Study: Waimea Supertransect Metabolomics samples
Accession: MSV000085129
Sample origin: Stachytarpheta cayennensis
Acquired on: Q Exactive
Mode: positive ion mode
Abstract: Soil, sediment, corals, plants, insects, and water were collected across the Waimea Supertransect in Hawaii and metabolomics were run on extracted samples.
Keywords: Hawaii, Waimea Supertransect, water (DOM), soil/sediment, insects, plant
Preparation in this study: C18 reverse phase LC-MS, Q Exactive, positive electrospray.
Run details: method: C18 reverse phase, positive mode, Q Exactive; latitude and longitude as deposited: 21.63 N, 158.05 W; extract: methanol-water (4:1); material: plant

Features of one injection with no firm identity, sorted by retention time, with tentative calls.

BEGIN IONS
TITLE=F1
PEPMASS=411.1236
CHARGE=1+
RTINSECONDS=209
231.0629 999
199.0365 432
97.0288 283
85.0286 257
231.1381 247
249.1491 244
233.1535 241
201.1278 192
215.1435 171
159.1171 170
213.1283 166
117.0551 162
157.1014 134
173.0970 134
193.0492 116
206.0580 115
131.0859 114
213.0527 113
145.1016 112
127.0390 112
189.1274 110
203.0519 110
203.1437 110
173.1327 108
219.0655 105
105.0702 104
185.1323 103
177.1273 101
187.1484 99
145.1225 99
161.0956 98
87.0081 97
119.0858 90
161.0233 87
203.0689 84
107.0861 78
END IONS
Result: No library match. Formula: undetermined. Low-mass fragments fit 173.1327 C13H17+, 159.1171 C12H15+, 157.1014 C12H13+, 145.1225 C8H17O2+, 145.1016 C11H13+, 131.0859 C10H11+, 127.0390 C6H7O3+, 119.0858 C9H11+, 117.0551 C5H9O3+, 107.0861 C8H11+, 105.0702 C8H9+, 97.0288 C5H5O2+, 87.0081 C3H3O3+, 85.0286 C4H5O2+.

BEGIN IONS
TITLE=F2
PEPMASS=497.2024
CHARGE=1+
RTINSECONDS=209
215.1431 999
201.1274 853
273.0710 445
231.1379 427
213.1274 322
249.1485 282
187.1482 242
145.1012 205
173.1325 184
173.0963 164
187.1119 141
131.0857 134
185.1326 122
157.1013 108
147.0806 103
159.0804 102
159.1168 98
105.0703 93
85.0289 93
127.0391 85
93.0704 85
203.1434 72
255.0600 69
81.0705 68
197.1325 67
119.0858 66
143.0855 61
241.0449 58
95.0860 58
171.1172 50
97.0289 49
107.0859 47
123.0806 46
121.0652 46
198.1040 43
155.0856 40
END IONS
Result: Likely formula C24H32O11 ([M+H]+, ion C24H33O11+). (p = 0.76).
Peak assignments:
81.0705 C6H9+
85.0289 C4H5O2+
93.0704 C7H9+
95.0860 C7H11+
97.0289 C5H5O2+
105.0703 C8H9+
107.0859 C8H11+
119.0858 C9H11+
121.0652 C8H9O+
123.0806 C8H11O+
127.0391 C6H7O3+
131.0857 C10H11+
143.0855 C11H11+
145.1012 C11H13+
147.0806 C10H11O+
155.0856 C12H11+
157.1013 C12H13+
159.0804 C11H11O+
159.1168 C12H15+
171.1172 C13H15+
173.0963 C12H13O+
173.1325 C13H17+
185.1326 C14H17+
187.1119 C13H15O+
187.1482 C14H19+
197.1325 C15H17+
201.1274 C14H17O+
203.1434 C14H19O+
213.1274 C15H17O+
215.1431 C15H19O+
231.1379 C15H19O2+
249.1485 C15H21O3+

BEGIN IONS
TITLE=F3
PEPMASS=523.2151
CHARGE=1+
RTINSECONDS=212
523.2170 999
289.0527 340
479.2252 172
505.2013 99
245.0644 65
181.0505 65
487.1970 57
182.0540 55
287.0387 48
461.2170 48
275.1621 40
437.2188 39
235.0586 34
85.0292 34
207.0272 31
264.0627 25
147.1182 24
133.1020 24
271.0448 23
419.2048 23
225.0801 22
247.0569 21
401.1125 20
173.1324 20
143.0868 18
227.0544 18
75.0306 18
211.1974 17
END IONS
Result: Likely formula C24H36O11 ([M+Na]+, ion C24H36NaO11+). (p = 0.84).
Peak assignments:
85.0292 C4H5O2+
133.1020 C10H13+
143.0868 C11H11+
173.1324 C13H17+
181.0505 C9H9O4+
207.0272 C8H8NaO5+
235.0586 C10H12NaO5+
245.0644 C8H14NaO7+
271.0448 C11H11O8+
275.1621 C15H24NaO3+
287.0387 C9H12NaO9+
289.0527 C9H14NaO9+
419.2048 C21H32NaO7+ (loss of C3H4O4)
437.2188 C23H33O8+ (loss of CH3NaO3)
461.2170 C23H34NaO8+ (loss of CH2O3)
479.2252 C23H36NaO9+ (loss of CO2)
523.2170 C24H36NaO11+ (precursor)

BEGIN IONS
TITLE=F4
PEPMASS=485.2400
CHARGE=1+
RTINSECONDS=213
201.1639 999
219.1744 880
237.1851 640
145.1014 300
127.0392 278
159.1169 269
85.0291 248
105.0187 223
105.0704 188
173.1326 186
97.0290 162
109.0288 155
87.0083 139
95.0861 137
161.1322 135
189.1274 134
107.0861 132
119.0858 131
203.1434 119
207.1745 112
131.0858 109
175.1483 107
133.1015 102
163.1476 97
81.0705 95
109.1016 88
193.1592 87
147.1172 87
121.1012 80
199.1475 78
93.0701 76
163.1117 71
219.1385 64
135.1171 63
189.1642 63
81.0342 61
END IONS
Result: Likely formula C24H36O10 ([M+H]+, ion C24H37O10+). (p = 0.78).
Peak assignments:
81.0342 C5H5O+
81.0705 C6H9+
85.0291 C4H5O2+
87.0083 C3H3O3+
93.0701 C7H9+
95.0861 C7H11+
97.0290 C5H5O2+
105.0187 C3H5O4+
105.0704 C8H9+
107.0861 C8H11+
109.0288 C6H5O2+
109.1016 C8H13+
119.0858 C9H11+
121.1012 C9H13+
127.0392 C6H7O3+
131.0858 C10H11+
133.1015 C10H13+
135.1171 C10H15+
145.1014 C11H13+
147.1172 C11H15+
159.1169 C12H15+
161.1322 C12H17+
163.1117 C11H15O+
163.1476 C12H19+
173.1326 C13H17+
175.1483 C13H19+
189.1274 C13H17O+
189.1642 C14H21+
193.1592 C13H21O+
201.1639 C15H21+
203.1434 C14H19O+
207.1745 C14H23O+
219.1385 C14H19O2+
219.1744 C15H23O+
237.1851 C15H25O2+

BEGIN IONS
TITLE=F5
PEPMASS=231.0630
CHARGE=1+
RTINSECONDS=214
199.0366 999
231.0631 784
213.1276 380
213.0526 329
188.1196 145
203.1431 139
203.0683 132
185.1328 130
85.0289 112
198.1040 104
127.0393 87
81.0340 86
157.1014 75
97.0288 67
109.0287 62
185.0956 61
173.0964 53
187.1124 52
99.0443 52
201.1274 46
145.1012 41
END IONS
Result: Likely formula C11H12O4 ([M+Na]+, ion C11H12NaO4+). (p = 0.84).
Peak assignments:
81.0340 C5H5O+ (loss of C6H7NaO3)
85.0289 C4H5O2+ (loss of C7H7NaO2)
97.0288 C5H5O2+ (loss of C6H7NaO2)
99.0443 C5H7O2+ (loss of C6H5NaO2)
109.0287 C6H5O2+ (loss of C5H7NaO2)
127.0393 C6H7O3+ (loss of C5H5NaO)
199.0366 C10H8NaO3+ (loss of CH4O)
203.0683 C10H12NaO3+ (loss of CO)
213.0526 C11H10NaO3+ (loss of H2O)
231.0631 C11H12NaO4+ (precursor)

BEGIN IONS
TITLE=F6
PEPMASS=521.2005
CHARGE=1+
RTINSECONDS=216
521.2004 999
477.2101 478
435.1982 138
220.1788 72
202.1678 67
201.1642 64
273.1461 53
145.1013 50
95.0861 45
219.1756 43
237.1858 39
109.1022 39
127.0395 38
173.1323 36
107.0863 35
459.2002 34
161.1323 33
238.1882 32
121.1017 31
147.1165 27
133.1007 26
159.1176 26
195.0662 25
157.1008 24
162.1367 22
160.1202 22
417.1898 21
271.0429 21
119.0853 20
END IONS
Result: Tentative composition C24H34NaO11+. A better scan would help confirm this. (p = 0.90).
Peak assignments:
95.0861 C7H11+
107.0863 C8H11+
109.1022 C8H13+
119.0853 C9H11+
121.1017 C9H13+
127.0395 C6H7O3+
133.1007 C10H13+
145.1013 C11H13+
147.1165 C11H15+
157.1008 C12H13+
159.1176 C12H15+
161.1323 C12H17+
173.1323 C13H17+
195.0662 C10H11O4+
201.1642 C15H21+
219.1756 C15H23O+
237.1858 C15H25O2+
271.0429 C9H12NaO8+
273.1461 C15H22NaO3+
417.1898 C21H30NaO7+ (loss of C3H4O4)
459.2002 C23H32NaO8+ (loss of CH2O3)
477.2101 C23H34NaO9+ (loss of CO2)
521.2004 C24H34NaO11+ (precursor)

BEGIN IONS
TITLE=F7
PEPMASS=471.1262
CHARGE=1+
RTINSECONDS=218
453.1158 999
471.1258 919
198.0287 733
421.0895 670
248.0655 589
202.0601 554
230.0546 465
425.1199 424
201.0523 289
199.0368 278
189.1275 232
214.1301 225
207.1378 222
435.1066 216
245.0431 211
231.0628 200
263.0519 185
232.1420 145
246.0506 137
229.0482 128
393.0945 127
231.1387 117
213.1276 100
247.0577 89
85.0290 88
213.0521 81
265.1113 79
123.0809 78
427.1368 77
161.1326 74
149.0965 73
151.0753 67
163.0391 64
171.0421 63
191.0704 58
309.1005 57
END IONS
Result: Likely formula C22H24O10 ([M+Na]+, ion C22H24NaO10+). (p = 0.90).
Peak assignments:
85.0290 C4H5O2+
123.0809 C8H11O+
149.0965 C10H13O+
151.0753 C9H11O2+
161.1326 C12H17+
163.0391 C9H7O3+
171.0421 C9H8NaO2+
189.1275 C13H17O+
191.0704 C11H11O3+
198.0287 C10H7NaO3+•
199.0368 C10H8NaO3+
201.0523 C10H10NaO3+
202.0601 C10H11NaO3+•
207.1378 C13H19O2+
213.0521 C11H10NaO3+
213.1276 C15H17O+
229.0482 C11H10NaO4+
230.0546 C11H11NaO4+•
231.0628 C11H12NaO4+
231.1387 C15H19O2+
245.0431 C11H10NaO5+
246.0506 C11H11NaO5+•
247.0577 C11H12NaO5+
248.0655 C11H13NaO5+•
393.0945 C20H18NaO7+ (loss of C2H6O3)
427.1368 C21H24NaO8+ (loss of CO2)
453.1158 C22H22NaO9+ (loss of H2O)
471.1258 C22H24NaO10+ (precursor)

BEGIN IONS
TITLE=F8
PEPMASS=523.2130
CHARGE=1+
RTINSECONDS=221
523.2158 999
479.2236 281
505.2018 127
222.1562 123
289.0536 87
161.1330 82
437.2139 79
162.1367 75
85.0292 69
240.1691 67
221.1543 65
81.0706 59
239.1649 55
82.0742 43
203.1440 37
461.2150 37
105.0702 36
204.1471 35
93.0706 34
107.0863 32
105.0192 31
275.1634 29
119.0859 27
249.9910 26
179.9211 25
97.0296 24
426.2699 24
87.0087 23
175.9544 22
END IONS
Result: Tentative composition C24H36NaO11+. A better scan would help confirm this.

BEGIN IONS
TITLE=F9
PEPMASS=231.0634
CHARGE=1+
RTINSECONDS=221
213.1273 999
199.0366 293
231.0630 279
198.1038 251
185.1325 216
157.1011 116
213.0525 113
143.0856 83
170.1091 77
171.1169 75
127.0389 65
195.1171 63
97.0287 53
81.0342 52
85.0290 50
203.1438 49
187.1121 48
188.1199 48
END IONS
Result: Likely formula C11H12O4 ([M+Na]+, ion C11H12NaO4+). Some main peaks are unassigned, so the spectrum may be mixed.

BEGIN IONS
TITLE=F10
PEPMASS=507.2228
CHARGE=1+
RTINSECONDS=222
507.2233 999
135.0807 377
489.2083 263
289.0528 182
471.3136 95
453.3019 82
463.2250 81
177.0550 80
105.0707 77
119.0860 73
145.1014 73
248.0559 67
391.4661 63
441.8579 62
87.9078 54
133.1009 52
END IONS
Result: Tentative composition C26H35O10+.

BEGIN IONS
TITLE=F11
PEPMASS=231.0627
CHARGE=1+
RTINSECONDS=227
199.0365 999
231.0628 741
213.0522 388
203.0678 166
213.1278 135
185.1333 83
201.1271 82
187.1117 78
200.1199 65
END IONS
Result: Likely formula C11H12O4 ([M+Na]+, ion C11H12NaO4+). A better scan would help confirm this. (p = 0.79).
Peak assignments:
199.0365 C10H8NaO3+ (loss of CH4O)
203.0678 C10H12NaO3+ (loss of CO)
213.0522 C11H10NaO3+ (loss of H2O)
231.0628 C11H12NaO4+ (precursor)

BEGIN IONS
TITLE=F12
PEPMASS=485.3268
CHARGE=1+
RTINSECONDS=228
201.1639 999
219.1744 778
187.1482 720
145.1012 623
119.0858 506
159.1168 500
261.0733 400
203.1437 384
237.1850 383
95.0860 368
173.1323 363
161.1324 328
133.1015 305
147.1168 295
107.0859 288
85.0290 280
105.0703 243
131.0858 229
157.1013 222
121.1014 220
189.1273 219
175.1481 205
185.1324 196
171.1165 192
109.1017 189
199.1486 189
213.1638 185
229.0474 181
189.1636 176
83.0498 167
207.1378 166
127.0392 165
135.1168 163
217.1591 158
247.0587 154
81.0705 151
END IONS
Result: Likely formula C30H44O5 ([M+H]+, ion C30H45O5+). Likely class: Prenol lipids. (p = 0.86).
Peak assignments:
81.0705 C6H9+
83.0498 C5H7O+
85.0290 C4H5O2+
95.0860 C7H11+
105.0703 C8H9+
107.0859 C8H11+
109.1017 C8H13+
119.0858 C9H11+
121.1014 C9H13+
127.0392 C6H7O3+
131.0858 C10H11+
133.1015 C10H13+
135.1168 C10H15+
145.1012 C11H13+
147.1168 C11H15+
157.1013 C12H13+
159.1168 C12H15+
161.1324 C12H17+
171.1165 C13H15+
173.1323 C13H17+
175.1481 C13H19+
185.1324 C14H17+
187.1482 C14H19+
189.1273 C13H17O+
189.1636 C14H21+
199.1486 C15H19+
201.1639 C15H21+
203.1437 C14H19O+
207.1378 C13H19O2+
213.1638 C16H21+
217.1591 C15H21O+
219.1744 C15H23O+
237.1850 C15H25O2+

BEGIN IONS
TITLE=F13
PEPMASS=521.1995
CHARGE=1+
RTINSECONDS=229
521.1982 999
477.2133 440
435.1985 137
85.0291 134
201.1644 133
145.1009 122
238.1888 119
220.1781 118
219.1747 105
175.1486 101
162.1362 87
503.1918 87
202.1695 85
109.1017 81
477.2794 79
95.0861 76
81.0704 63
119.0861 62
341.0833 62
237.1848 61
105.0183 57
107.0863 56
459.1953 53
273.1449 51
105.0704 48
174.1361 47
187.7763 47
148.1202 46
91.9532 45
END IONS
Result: Tentative composition C24H34NaO11+. Another ion of the same compound would help confirm this. (p = 0.76).
Peak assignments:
81.0704 C6H9+
85.0291 C4H5O2+
95.0861 C7H11+
105.0183 C3H5O4+
105.0704 C8H9+
107.0863 C8H11+
109.1017 C8H13+
119.0861 C9H11+
145.1009 C11H13+
175.1486 C13H19+
201.1644 C15H21+
219.1747 C15H23O+
237.1848 C15H25O2+
435.1985 C21H32NaO8+ (loss of C3H2O3)
521.1982 C24H34NaO11+ (precursor)

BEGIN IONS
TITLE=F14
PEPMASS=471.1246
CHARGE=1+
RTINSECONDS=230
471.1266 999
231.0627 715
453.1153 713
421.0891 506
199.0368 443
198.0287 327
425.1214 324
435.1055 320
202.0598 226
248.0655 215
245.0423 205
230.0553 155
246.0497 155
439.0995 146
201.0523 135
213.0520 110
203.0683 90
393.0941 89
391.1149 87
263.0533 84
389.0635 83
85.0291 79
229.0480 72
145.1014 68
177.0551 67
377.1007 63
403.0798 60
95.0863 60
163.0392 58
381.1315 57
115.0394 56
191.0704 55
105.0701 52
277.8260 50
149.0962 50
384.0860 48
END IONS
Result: Tentative composition C22H24NaO10+. (p = 0.50).
Peak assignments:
85.0291 C4H5O2+
95.0863 C7H11+
105.0701 C8H9+
115.0394 C5H7O3+
145.1014 C11H13+
149.0962 C10H13O+
163.0392 C9H7O3+
177.0551 C10H9O3+
191.0704 C11H11O3+
198.0287 C10H7NaO3+•
199.0368 C10H8NaO3+
201.0523 C10H10NaO3+
202.0598 C10H11NaO3+•
203.0683 C10H12NaO3+
213.0520 C11H10NaO3+
229.0480 C11H10NaO4+
230.0553 C11H11NaO4+•
231.0627 C11H12NaO4+
245.0423 C11H10NaO5+
246.0497 C11H11NaO5+•
248.0655 C11H13NaO5+•
263.0533 C11H12NaO6+
377.1007 C20H18NaO6+ (loss of C2H6O4)
381.1315 C20H22NaO6+ (loss of C2H2O4)
391.1149 C21H20NaO6+ (loss of CH4O4)
393.0941 C20H18NaO7+ (loss of C2H6O3)
425.1214 C21H22NaO8+ (loss of CH2O2)
453.1153 C22H22NaO9+ (loss of H2O)
471.1266 C22H24NaO10+ (precursor)

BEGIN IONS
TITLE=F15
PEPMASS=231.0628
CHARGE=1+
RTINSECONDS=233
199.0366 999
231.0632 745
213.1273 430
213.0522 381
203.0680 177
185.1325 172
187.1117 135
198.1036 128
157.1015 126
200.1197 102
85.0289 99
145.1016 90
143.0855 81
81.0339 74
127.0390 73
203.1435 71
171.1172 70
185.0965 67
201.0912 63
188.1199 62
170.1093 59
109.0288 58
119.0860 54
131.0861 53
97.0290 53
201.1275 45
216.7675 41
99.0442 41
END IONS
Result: Likely formula C11H12O4 ([M+Na]+, ion C11H12NaO4+). A better scan would help confirm this. (p = 0.79).
Peak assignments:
81.0339 C5H5O+ (loss of C6H7NaO3)
85.0289 C4H5O2+ (loss of C7H7NaO2)
97.0290 C5H5O2+ (loss of C6H7NaO2)
99.0442 C5H7O2+ (loss of C6H5NaO2)
109.0288 C6H5O2+ (loss of C5H7NaO2)
119.0860 C9H11+ (loss of C2HNaO4)
127.0390 C6H7O3+ (loss of C5H5NaO)
199.0366 C10H8NaO3+ (loss of CH4O)
203.0680 C10H12NaO3+ (loss of CO)
213.0522 C11H10NaO3+ (loss of H2O)
231.0632 C11H12NaO4+ (precursor)
